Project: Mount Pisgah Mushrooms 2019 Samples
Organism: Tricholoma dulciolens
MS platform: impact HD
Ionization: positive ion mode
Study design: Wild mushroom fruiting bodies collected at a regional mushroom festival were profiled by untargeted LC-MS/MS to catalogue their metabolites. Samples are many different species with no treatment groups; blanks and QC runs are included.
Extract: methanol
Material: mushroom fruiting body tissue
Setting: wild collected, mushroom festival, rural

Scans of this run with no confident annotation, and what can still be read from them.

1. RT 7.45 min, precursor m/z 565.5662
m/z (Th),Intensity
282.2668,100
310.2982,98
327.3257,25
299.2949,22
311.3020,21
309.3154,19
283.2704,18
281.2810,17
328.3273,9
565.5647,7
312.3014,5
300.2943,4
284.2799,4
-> Formula candidates: C36H73N2O2+ 0.24.

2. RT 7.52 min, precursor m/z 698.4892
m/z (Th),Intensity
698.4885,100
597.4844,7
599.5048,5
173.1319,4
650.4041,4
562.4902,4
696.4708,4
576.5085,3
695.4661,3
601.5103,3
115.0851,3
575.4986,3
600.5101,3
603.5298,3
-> Precursor loses H3PO4 to 600.5101. Fragments with one fitting formula: 173.1319 C13H17+.

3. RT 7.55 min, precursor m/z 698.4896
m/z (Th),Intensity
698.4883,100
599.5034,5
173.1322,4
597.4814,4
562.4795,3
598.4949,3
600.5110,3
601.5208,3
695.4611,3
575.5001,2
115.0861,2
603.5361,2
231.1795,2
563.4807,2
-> Precursor loses H3PO4 to 600.5110. Fragments with one fitting formula: 173.1322 C13H17+, 115.0861 C5H11N2O+.

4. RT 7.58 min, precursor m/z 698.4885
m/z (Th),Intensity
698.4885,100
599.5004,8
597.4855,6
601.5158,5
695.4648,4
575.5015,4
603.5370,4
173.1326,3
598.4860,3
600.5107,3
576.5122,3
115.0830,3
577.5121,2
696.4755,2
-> Precursor loses H3PO4 to 600.5107. Fragments with one fitting formula: 173.1326 C13H17+.

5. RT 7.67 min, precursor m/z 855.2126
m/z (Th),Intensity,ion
855.2118,100,precursor
355.0643,7,
356.0613,5,
184.0523,4,C12H8O2+•
371.0917,3,C23H15O5+
357.0592,3,
373.0898,2,
359.0282,2,
429.0832,2,
223.0473,2,
299.0482,2,
358.0641,2,
461.2042,2,
853.5433,2,
-> Tentative composition C42H40NaO18+. Estimated probability 0.86.

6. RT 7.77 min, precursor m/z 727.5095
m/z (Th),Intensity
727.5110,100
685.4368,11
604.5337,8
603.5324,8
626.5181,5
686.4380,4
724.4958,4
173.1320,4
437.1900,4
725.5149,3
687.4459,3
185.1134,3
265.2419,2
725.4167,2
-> Fragments with one fitting formula: 173.1320 C13H17+.

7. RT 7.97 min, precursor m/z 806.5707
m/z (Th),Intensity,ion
146.9581,100,
806.5703,89,precursor
623.5027,72,
747.4948,54,C43H72O8P+
625.5173,45,
749.5116,40,C43H74O8P+
624.5051,33,
184.0510,26,C12H8O2+•
748.5006,24,
601.5215,22,
626.5194,20,
86.0662,18,
207.9810,15,
603.5316,14,C39H71O4+
-> Tentative composition C46H81NO8P+. Estimated probability 0.67.

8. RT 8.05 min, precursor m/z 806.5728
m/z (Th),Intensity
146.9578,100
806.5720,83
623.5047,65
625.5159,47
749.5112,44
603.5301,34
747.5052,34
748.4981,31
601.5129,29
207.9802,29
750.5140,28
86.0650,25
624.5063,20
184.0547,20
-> Tentative composition C46H81NO8P+.

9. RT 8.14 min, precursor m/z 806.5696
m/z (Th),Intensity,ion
146.9579,100,
806.5725,59,precursor
623.5004,59,
749.5107,54,C43H74O8P+
625.5159,36,
747.4990,35,C43H72O8P+
624.5045,30,
184.0513,20,
601.5169,19,C39H69O4+
750.5105,19,C42H73NO8P+
748.5052,17,
603.5283,17,
767.4568,15,
207.9800,14,
-> Tentative composition C46H81NO8P+. Estimated probability 0.67.

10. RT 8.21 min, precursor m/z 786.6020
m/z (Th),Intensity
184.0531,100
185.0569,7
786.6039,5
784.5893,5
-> Tentative composition C44H85NO8P+. Class: Glycerophospholipids. Estimated probability 0.54.

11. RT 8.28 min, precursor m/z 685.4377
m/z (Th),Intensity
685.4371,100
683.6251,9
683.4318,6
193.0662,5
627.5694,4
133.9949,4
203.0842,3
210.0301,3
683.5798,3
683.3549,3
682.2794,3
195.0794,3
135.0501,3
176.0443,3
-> Tentative composition C42H63NaO4P+. This ion alone may not settle the call.

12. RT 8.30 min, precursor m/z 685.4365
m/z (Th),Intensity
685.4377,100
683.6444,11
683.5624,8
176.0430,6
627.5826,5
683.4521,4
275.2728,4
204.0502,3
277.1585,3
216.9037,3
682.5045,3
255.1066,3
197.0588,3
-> Tentative composition C42H63NaO4P+. This ion alone may not settle the call.

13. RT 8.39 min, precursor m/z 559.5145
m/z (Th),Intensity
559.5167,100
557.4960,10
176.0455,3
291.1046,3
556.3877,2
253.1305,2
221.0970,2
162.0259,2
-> Likely inorganic or metal-containing ion. A better scan would help confirm this. Estimated probability 0.53.

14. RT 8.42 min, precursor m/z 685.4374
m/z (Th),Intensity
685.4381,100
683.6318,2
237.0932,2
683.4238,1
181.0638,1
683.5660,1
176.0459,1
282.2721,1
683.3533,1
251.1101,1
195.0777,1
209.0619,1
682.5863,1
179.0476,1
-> Tentative composition C42H63NaO4P+. This ion alone may not settle the call.

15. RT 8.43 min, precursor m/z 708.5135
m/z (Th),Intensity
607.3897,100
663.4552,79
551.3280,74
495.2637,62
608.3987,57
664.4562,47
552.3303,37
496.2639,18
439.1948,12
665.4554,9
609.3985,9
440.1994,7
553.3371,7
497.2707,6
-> Precursor loses C2H7N to 663.4552. Formula candidates: C44H71NO4P+ 0.13.

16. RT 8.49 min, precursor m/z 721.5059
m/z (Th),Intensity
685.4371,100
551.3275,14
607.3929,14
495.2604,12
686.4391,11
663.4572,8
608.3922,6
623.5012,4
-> Tentative composition C44H70N2O4P+. This ion alone may not settle the call. Some main peaks are unassigned, so the spectrum may be mixed.

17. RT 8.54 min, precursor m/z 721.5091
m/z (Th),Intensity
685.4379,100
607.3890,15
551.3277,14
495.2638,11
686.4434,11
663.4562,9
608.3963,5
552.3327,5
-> Tentative composition C44H70N2O4P+. This ion alone may not settle the call. Some main peaks are unassigned, so the spectrum may be mixed.

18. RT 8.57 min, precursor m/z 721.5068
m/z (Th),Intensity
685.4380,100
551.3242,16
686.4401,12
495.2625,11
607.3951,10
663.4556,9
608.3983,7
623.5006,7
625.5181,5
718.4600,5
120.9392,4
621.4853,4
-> Tentative composition C44H70N2O4P+. This ion alone may not settle the call. Some main peaks are unassigned, so the spectrum may be mixed.

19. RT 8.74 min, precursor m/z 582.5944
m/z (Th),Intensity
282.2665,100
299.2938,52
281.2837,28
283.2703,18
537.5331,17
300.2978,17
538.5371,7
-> Precursor loses C2H7N to 537.5331. Formula candidates: C36H76N3O2+ 0.14.

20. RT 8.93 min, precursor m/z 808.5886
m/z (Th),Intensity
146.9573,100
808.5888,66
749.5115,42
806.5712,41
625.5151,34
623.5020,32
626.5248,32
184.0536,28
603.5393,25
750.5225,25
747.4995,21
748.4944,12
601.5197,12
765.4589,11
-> Precursor loses C3H9N to 749.5115.

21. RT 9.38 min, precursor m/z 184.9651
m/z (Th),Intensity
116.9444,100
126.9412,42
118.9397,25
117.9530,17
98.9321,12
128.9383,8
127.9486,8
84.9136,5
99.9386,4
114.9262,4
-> Likely inorganic or metal-containing ion. Estimated probability 0.80.

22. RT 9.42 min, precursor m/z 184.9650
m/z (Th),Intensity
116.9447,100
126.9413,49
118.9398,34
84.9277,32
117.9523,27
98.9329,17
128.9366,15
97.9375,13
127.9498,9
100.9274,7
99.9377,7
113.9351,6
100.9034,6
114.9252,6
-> Likely inorganic or metal-containing ion. Estimated probability 0.80.

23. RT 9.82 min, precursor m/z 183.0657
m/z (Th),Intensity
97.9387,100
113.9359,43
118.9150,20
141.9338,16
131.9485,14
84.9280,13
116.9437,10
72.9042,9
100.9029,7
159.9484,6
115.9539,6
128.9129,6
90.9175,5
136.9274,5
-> Likely inorganic or metal-containing ion. Estimated probability 0.80.

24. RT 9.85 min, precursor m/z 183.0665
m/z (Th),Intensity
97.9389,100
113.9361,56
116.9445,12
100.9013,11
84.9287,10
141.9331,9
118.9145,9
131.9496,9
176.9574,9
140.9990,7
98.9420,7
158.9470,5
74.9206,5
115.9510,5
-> Likely inorganic or metal-containing ion. Estimated probability 0.80.

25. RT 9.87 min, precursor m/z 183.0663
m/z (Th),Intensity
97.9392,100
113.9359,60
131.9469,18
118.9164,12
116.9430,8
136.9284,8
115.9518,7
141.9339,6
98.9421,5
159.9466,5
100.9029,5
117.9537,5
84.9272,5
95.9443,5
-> Likely inorganic or metal-containing ion. Estimated probability 0.80.

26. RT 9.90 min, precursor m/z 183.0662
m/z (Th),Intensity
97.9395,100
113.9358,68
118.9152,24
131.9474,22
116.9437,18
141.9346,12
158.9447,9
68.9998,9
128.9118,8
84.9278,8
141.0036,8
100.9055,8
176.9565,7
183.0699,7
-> Likely inorganic or metal-containing ion. Estimated probability 0.80.
